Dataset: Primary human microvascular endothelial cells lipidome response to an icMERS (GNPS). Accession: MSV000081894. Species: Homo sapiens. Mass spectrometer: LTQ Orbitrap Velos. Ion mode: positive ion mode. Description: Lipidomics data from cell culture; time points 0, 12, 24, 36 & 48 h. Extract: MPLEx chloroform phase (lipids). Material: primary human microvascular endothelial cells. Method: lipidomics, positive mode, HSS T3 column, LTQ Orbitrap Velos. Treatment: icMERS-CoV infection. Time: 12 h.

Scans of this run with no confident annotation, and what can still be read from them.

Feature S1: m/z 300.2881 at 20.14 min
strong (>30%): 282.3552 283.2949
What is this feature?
Ion formula C18H38NO2+; adduct and structure open. Much of the strong signal is not assigned to this ion.

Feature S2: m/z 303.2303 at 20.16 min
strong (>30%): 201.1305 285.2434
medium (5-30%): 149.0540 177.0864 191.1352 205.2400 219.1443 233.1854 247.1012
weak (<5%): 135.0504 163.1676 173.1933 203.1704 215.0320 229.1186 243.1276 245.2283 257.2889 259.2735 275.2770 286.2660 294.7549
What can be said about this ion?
Ion formula C20H31O2+; adduct and structure open. This scan alone may not settle the call. Much of the strong signal is not assigned to this ion.

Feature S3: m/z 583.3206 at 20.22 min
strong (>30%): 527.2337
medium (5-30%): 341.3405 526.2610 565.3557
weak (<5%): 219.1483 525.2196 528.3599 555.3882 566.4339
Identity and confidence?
Ion formula C32H48NaO8+; adduct and structure open. This scan alone may not settle the call. Much of the strong signal is not assigned to this ion.

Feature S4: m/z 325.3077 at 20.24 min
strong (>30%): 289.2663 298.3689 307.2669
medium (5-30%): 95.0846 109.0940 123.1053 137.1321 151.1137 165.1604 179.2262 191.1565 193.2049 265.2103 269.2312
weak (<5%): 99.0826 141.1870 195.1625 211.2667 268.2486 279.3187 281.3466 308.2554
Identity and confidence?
Ion formula C21H41O2+; adduct and structure open. This scan alone may not settle the call. Much of the strong signal is not assigned to this ion.

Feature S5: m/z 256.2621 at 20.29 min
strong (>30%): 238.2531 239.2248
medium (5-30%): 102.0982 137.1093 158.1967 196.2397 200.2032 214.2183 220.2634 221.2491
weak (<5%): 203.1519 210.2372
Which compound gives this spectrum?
Precursor loses H2O to 238.2531. Ranked ion formulas (unconfirmed): C16H34NO+ (30% of fragment height). The first would be C16H33NO as [M+H]+.

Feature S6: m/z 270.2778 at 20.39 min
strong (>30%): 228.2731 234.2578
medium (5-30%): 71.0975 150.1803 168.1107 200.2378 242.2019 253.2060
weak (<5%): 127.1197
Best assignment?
Best ion formula, uncertain: C17H36NO+.

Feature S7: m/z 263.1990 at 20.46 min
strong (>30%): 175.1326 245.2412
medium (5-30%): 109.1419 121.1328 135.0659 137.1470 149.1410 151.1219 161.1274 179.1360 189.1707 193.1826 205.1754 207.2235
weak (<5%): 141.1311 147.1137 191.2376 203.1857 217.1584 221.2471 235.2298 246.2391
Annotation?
Ion formula C17H27O2+; adduct and structure open. This scan alone may not settle the call. Much of the strong signal is not assigned to this ion.

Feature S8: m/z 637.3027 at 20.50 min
strong (>30%): 525.1788 [C25H35O8P2+] 581.2408 [C29H43O8P2+]
medium (5-30%): 337.0226 [C11H15O8P2+] 393.0851 [C15H23O8P2+] 637.3038 [C33H51O8P2+ precursor]
weak (<5%): 469.1166 [C21H27O8P2+]
What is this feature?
Best ion formula, uncertain: C33H51O8P2+. This ion alone may not settle the call. Confidence 0.64.

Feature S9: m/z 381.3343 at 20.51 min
strong (>30%): 109.1007 [C8H13+] 363.3244 [C24H43O2+]
medium (5-30%): 95.0849 [C7H11+] 97.1005 [C7H13+] 111.0799 [C7H11O+] 111.1163 [C8H15+] 121.1007 [C9H13+] 123.1164 [C9H15+] 135.0800 [C9H11O+] 137.1320 [C10H17+] 139.1113 [C9H15O+] 140.1429 149.0593 149.1320 [C11H17+] 151.1476 [C11H19+] 163.1476 [C12H19+] 165.1631 [C12H21+] 191.1788 [C14H23+] 203.1423 [C14H19O+] 205.1945 [C15H25+] 259.1682 345.3141 [C24H41O+]
Annotation?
Likely formula C24H44O3 ([M+H]+, ion C24H45O3+). Confidence 0.81.

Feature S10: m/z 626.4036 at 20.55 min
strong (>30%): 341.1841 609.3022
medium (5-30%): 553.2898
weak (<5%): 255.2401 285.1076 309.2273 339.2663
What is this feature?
Ion formula C37H56NO7+; adduct and structure open. This scan alone may not settle the call. Much of the strong signal is not assigned to this ion.

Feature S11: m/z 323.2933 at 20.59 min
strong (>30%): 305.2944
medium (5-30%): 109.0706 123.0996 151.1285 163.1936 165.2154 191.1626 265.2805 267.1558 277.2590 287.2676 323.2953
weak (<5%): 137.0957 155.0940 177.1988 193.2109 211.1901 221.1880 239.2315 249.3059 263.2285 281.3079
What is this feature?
Ion formula C21H39O2+; adduct and structure open. This scan alone may not settle the call. Much of the strong signal is not assigned to this ion.

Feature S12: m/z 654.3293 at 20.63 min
strong (>30%): 581.2414 [C29H43O8P2+] 637.3071
medium (5-30%): 104.1114 110.1382 163.9813 215.0838 [C17H11+] 231.2085 319.1577 [C15H29O3P2+] 370.1836 393.0876 525.1816 598.2391
What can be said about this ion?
Best ion formula, uncertain: C33H54NO8P2+. Confidence 0.58.
Chance of each structure for C33H50O8P2 [M+NH4]+: 0.33 CC(C)(C)c1ccc(OP2(=O)OCC3(CO2)COP(=O)(Oc2ccc(C(C)(C)C)cc2C(C)(C)C)OC3)c(C(C)(C)C)c1; 0.67 none of these

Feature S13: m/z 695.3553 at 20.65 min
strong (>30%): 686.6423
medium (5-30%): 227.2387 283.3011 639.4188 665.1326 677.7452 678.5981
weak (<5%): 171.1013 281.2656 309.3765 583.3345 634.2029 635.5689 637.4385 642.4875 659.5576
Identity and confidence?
Best ion formula, uncertain: C35H57N2O8P2+. This ion alone may not settle the call. Much of the strong signal is not assigned to this ion.

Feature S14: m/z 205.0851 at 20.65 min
strong (>30%): 121.1007 [C9H13+] 135.0800 [C9H11O+] 135.1162 149.0594 [C9H9O2+] 149.1318 177.0908 [C11H13O2+] 177.1269 205.0869 [C12H13O3+ precursor]
medium (5-30%): 107.0855 [C8H11+] 149.0956 [C10H13O+] 163.1107 189.2228
Identity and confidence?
Best ion formula, uncertain: C12H13O3+. Confidence 0.71.

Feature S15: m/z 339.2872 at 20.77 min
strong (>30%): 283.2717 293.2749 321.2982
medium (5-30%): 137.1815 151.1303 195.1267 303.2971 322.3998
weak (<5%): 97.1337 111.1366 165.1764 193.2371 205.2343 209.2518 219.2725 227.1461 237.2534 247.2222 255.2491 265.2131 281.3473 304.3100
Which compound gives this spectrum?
Ion formula C21H39O3+; adduct and structure open. This scan alone may not settle the call. Much of the strong signal is not assigned to this ion.

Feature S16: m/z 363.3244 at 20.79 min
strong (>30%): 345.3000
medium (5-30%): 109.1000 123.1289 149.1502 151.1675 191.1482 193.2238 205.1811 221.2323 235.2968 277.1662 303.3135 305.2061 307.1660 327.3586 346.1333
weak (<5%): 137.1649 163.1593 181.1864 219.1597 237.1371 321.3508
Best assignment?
Best ion formula, uncertain: C24H43O2+. This scan alone may not settle the call. Much of the strong signal is not assigned to this ion.

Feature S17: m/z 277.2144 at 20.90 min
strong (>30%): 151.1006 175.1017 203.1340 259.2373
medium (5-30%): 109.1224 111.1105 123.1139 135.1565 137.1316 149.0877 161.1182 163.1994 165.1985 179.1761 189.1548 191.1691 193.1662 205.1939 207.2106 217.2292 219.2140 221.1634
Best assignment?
Ion formula C18H29O2+; adduct and structure open. This scan alone may not settle the call. Much of the strong signal is not assigned to this ion.

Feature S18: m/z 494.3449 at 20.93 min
strong (>30%): 209.1530 [C13H21O2+] 255.2312 [C16H31O2+] 269.1737 [C15H25O4+]
medium (5-30%): 95.0849 [C7H11+] 104.1066 107.0846 [C8H11+] 109.1007 [C8H13+] 121.1006 [C9H13+] 123.1163 [C9H15+] 125.0596 [C7H9O2+] 135.0800 [C9H11O+] 137.1321 [C10H17+] 139.0751 [C8H11O2+] 153.0903 [C9H13O2+] 163.1476 [C12H19+] 165.1633 [C12H21+] 167.1067 [C10H15O2+] 181.1583 [C12H21O+] 191.1428 [C13H19O+] 233.1527 [C15H21O2+] 251.1636 [C15H23O3+] 256.2353
Which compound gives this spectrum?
Likely formula C28H44O6 ([M+NH4]+, ion C28H48NO6+). Confidence 0.79.

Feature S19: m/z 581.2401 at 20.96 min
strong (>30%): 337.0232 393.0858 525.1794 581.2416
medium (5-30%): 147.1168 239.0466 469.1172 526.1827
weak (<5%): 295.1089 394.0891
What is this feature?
Precursor loses C4H8 to 525.1794. Fragments with one fitting formula: 147.1168 C11H15+.

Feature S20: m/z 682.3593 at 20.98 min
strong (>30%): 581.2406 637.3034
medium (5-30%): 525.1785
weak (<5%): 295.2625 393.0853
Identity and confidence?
Precursor loses C2H7N to 637.3034. Ranked ion formulas (unconfirmed): C31H56NO15+ (96% of fragment height).

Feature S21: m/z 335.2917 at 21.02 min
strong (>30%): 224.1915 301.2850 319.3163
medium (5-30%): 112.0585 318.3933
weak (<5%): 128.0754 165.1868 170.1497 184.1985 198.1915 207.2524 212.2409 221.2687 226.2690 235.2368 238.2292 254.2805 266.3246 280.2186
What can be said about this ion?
Ion formula C22H39O2+; adduct and structure open. This scan alone may not settle the call. Much of the strong signal is not assigned to this ion.

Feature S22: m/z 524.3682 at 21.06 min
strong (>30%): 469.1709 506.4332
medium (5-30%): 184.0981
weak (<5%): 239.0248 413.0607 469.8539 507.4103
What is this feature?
Best ion formula, uncertain: C26H55NO7P+. Much of the strong signal is not assigned to this ion.
